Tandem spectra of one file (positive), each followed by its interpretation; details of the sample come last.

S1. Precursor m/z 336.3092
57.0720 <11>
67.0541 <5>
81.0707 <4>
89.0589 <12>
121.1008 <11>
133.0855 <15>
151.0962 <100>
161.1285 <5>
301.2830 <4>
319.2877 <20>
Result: [M+NH4]+ of C18H38O4; probably Triethylene Glycol Monododecyl Ether, CCCCCCCCCCCCOCCOCCOCCO or a near isomer. Class: Organooxygen compounds. Estimated probability 0.77. RT 116 s.
Chance of each structure for C18H38O4 [M+NH4]+: Triethylene Glycol Monododecyl Ether, CCCCCCCCCCCCOCCOCCOCCO 0.77; 2-[2-[2-(10-methylundecoxy)ethoxy]ethoxy]ethanol, CC(C)CCCCCCCCCOCCOCCOCCO 0.03; something else 0.20
Assigned peaks: 67.0541 C5H7+; 121.1008 C9H13+; 151.0962 C6H15O4+

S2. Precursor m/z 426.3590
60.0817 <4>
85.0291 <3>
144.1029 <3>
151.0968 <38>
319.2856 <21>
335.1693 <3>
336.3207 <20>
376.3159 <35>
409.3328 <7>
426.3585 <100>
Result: Neutral losses: NH3 to 409.3328. Small ions: 85.0291 C4H5O2+, 60.0817 C3H10N+. RT 116 s.

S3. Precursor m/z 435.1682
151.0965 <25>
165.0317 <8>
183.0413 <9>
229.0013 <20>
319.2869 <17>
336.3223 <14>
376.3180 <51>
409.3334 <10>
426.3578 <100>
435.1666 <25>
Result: Ion formula probably C19H33O7P2+. This scan alone may not settle the call. Some main peaks are unassigned, so the spectrum may be mixed. RT 116 s.

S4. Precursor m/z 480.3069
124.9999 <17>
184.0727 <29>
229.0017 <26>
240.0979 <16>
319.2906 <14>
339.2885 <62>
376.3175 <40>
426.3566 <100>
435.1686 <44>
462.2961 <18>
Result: Ion formula C23H47NO7P+; adduct and structure open. This scan alone may not settle the call. RT 116 s.

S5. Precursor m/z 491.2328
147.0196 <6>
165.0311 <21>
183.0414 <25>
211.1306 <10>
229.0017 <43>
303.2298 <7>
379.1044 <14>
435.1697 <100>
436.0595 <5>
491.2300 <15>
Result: Ion formula probably C23H41O7P2+. Estimated probability 0.59. RT 118 s.
Assigned peaks: 147.0196 C5H8O3P+; 165.0311 C5H10O4P+; 229.0017 C5H11O6P2+; 435.1697 C19H33O7P2+; 491.2300 C23H41O7P2+ (precursor)

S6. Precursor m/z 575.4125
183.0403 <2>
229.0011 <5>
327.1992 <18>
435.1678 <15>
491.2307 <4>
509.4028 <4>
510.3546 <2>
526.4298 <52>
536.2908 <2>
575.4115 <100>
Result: Ion formula probably C29H60NaO9+. This ion alone may not settle the call. RT 119 s.

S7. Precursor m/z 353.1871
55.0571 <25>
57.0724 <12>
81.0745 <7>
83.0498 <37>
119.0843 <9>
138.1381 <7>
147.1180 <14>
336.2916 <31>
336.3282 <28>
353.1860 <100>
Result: Ion formula probably C21H25N2O3+. This scan alone may not settle the call. RT 123 s.

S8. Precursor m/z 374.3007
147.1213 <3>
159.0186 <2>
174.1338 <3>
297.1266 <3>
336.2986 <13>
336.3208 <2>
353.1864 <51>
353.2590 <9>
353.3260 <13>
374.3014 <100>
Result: Ion formula probably C22H41NNaO2+. This ion alone may not settle the call. RT 123 s.

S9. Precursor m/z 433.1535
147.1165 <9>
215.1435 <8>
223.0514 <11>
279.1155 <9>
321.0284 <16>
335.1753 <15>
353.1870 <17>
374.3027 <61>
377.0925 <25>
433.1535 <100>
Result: Neutral losses: C4H8 to 377.0925, HPO3 to 353.1870, H3PO4 to 335.1753. Small ions: 147.1165 C11H15+. RT 124 s.

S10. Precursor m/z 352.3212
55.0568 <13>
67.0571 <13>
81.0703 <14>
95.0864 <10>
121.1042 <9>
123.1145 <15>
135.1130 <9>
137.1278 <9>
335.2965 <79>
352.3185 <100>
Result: Small ions: 95.0864 C7H11+, 81.0703 C6H9+. RT 126 s.

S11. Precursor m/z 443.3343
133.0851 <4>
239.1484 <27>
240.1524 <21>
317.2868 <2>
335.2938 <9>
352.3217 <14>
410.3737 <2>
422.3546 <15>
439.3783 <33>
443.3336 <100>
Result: Ion formula C23H48NaO6+; adduct and structure open. This ion alone may not settle the call. RT 126 s.

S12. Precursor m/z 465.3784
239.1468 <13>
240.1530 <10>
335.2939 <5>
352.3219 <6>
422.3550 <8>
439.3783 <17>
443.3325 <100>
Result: Ion formula probably C25H53O7+. This ion alone may not settle the call. Some main peaks are unassigned, so the spectrum may be mixed. RT 126 s.

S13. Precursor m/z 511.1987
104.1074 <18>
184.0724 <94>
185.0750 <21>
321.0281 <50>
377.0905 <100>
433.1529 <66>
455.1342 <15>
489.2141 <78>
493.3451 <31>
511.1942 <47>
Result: Neutral losses: C4H8 to 455.1342, C6H6 to 433.1529. Small ions: 104.1074 C5H14NO+. Commonly read as 104.1074 (choline), though other structures fit. RT 127 s.

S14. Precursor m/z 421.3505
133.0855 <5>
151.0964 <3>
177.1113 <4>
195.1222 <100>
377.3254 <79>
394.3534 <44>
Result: Ion C23H49O6+, likely [M+H]+ of C23H48O6; structure open. Class: Organooxygen compounds. Estimated probability 0.89. RT 132 s.
Chance of each structure for C23H48O6 [M+H]+: 2-[2-[2-[2-(2-tridecoxyethoxy)ethoxy]ethoxy]ethoxy]ethanol, CCCCCCCCCCCCCOCCOCCOCCOCCOCCO 0.50; CC(C)CCCCCCCCCCOCCOCCOCCOCCOCCO 0.06; something else 0.44
Assigned peaks: 195.1222 C8H19O5+; 377.3254 C21H45O5+

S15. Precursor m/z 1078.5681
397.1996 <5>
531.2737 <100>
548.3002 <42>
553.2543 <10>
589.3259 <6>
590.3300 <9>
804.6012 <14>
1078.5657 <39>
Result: Ion formula probably C66H80NO12+. This ion alone may not settle the call. Some main peaks are unassigned, so the spectrum may be mixed. RT 133 s.

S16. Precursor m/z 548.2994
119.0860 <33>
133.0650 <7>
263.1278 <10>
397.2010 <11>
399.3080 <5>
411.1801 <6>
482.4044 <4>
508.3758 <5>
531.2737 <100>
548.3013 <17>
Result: Ion C33H42NO6+, likely [M+NH4]+ of C33H38O6; structure open. Estimated probability 0.90. RT 134 s.
Assigned peaks: 119.0860 C9H11+; 133.0650 C9H9O+; 263.1278 C15H19O4+; 397.2010 C24H29O5+; 411.1801 C24H27O6+; 531.2737 C33H39O6+; 548.3013 C33H42NO6+ (precursor)

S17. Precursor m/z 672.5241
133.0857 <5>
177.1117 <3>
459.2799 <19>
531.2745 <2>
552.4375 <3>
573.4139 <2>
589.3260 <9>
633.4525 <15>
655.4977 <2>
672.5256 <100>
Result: Ion C34H74NO11+, likely [M+NH4]+ of C34H70O11; structure open. This scan alone may not settle the call. Estimated probability 0.85. RT 135 s.
Chance of each structure for C34H70O11 [M+NH4]+: CCCCCCCCCCCCCCOCCOCCOCCOCCOCCOCCOCCOCCOCCOCCO 0.25; something else 0.75
Assigned peaks: 133.0857 C6H13O3+; 177.1117 C8H17O4+; 459.2799 C20H43O11+; 552.4375 C33H60O6+•; 655.4977 C34H71O11+; 672.5256 C34H74NO11+ (precursor)

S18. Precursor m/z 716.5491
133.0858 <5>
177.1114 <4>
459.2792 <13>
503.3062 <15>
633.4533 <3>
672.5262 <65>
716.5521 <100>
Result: Ion formula probably C36H78NO12+. RT 135 s.

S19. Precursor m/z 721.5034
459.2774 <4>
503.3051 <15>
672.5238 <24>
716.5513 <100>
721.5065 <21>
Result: Ion formula probably C36H74NaO12+. This ion alone may not settle the call. Some main peaks are unassigned, so the spectrum may be mixed. RT 135 s.

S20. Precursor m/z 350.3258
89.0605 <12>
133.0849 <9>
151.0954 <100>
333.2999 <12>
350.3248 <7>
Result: Neutral losses: NH3 to 333.2999. Small ions: 89.0605 C4H9O2+. RT 136 s.

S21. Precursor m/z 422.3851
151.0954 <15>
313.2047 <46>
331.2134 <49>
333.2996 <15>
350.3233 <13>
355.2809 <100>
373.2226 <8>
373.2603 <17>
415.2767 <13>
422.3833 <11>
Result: Ion formula probably C23H52NO5+. This scan alone may not settle the call. Some main peaks are unassigned, so the spectrum may be mixed. RT 137 s.

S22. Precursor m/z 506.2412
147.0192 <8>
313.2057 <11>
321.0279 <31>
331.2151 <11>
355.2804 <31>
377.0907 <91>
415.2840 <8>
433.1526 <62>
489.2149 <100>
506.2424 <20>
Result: Ion C23H42NO7P2+, likely [M+NH4]+ of C23H38O7P2; structure open. Estimated probability 0.79. RT 137 s.
Chance of each structure for C23H38O7P2 [M+NH4]+: CC(C)(C)c1cc(C(C)(C)C)c(OP2OCC3(CO2)COP(=O)(O)OC3)c(C(C)(C)C)c1 (in silico) 0.18; something else 0.82
Assigned peaks: 313.2057 C14H35O3P2+; 321.0279 C11H15O7P2+; 331.2151 C14H37O4P2+; 377.0907 C15H23O7P2+; 433.1526 C19H31O7P2+; 489.2149 C23H39O7P2+; 506.2424 C23H42NO7P2+ (precursor)

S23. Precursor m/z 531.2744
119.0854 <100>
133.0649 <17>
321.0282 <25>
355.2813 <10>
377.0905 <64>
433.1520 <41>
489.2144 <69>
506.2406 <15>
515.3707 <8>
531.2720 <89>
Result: Ion formula probably C33H39O6+. This ion alone may not settle the call. Some main peaks are unassigned, so the spectrum may be mixed. RT 137 s.

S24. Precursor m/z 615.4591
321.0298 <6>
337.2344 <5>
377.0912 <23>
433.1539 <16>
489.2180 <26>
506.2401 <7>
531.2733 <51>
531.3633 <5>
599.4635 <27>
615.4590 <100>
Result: Ion formula probably C36H64NaO6+. This ion alone may not settle the call. RT 137 s.

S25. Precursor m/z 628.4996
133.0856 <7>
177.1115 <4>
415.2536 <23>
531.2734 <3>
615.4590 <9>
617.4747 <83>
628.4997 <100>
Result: Ion C32H70NO10+, likely [M+NH4]+ of C32H66O10; structure open. RT 138 s.

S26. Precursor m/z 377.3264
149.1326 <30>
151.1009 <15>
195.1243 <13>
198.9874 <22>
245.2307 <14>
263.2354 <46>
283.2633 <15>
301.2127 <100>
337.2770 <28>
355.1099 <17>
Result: Ion formula probably C21H45O5+. This scan alone may not settle the call. RT 139 s.

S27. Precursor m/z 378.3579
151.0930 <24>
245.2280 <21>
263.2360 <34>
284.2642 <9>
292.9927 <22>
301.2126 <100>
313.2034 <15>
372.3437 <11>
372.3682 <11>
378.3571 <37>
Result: Ion formula probably C21H48NO4+. This scan alone may not settle the call. RT 139 s.

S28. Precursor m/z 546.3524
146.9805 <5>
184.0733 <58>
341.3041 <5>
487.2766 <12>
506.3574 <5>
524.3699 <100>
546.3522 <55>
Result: Ion formula C26H54NNaO7P+; adduct and structure open. RT 140 s.

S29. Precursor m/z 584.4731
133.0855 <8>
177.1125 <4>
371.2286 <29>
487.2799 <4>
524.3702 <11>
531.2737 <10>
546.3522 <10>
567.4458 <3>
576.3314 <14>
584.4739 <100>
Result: Tentatively CCCCCCCCCCCCCCOCCOCCOCCOCCOCCOCCOCCOCCO or a related isomer (C30H62O9, [M+NH4]+). RT 140 s.

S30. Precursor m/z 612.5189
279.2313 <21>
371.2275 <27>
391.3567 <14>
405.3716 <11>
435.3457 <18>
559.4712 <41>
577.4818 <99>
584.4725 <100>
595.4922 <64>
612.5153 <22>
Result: Ion C36H70NO6+, likely [M+NH4]+ of C36H66O6; structure open. Estimated probability 0.76. RT 140 s.
Assigned peaks: 279.2313 C18H31O2+; 391.3567 C26H47O2+; 405.3716 C27H49O2+; 559.4712 C36H63O4+; 577.4818 C36H65O5+; 595.4922 C36H67O6+; 612.5153 C36H70NO6+ (precursor)

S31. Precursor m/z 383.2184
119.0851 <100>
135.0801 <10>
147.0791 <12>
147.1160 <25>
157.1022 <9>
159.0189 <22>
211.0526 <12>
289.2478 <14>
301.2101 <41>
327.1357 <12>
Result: Small ions: 147.1160 C11H15+, 119.0851 C9H11+. RT 142 s.

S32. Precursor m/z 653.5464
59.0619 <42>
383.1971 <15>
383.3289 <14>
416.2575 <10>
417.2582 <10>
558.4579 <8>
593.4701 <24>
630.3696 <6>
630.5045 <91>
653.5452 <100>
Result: Ion formula probably C38H73N2O6+. This ion alone may not settle the call. Some main peaks are unassigned, so the spectrum may be mixed. RT 143 s.

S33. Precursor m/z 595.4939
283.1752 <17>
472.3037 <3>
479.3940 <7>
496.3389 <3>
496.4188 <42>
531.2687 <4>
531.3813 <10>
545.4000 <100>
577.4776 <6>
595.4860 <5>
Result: Ion formula probably C36H67O6+. This ion alone may not settle the call. Some main peaks are unassigned, so the spectrum may be mixed. RT 148 s.

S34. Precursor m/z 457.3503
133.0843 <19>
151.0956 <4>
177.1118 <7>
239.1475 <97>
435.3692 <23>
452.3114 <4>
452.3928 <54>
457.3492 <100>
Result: Ion formula C24H50NaO6+; adduct and structure open. This ion alone may not settle the call. RT 149 s.

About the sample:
Source: Homo sapiens
Study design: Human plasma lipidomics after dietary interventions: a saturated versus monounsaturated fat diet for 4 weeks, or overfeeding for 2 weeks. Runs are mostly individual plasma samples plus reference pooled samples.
Material: plasma
Data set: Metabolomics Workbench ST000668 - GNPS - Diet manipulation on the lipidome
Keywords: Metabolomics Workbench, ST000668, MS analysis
